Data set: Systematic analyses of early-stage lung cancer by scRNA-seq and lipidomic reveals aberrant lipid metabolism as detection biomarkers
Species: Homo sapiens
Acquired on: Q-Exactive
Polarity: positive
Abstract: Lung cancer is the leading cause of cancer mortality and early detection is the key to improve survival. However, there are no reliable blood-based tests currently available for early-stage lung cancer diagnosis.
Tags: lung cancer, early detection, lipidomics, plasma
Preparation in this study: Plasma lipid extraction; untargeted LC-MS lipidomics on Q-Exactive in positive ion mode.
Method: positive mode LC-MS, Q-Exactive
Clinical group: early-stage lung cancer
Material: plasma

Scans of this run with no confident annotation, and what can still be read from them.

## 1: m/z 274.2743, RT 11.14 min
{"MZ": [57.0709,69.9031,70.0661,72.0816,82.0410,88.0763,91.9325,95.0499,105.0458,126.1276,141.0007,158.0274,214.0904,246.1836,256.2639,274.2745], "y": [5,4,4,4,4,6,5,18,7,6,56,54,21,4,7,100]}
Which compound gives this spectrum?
Ion formula C16H36NO2+; adduct and structure open. Much of the strong signal is not assigned to this ion.

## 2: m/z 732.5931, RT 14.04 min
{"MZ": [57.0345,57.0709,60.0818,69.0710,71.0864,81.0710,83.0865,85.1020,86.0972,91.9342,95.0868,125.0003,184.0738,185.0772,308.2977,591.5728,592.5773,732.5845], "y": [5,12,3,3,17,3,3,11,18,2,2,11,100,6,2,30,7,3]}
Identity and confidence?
Ion formula C41H83NO7P+; adduct and structure open. This scan alone may not settle the call. Estimated probability 0.94.
Assigned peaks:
  57.0345 C3H5O+
  57.0709 C4H9+
  71.0864 C5H11+
  85.1020 C6H13+
  86.0972 C5H12N+
  125.0003 C2H6O4P+
  184.0738 C5H15NO4P+
  591.5728 C39H75O3+

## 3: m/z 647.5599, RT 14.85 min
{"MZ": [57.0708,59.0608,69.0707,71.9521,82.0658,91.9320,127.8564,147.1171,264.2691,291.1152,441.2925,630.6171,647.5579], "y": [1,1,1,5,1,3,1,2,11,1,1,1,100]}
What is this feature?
Ion formula C39H76NaO5+; adduct and structure open. This scan alone may not settle the call.
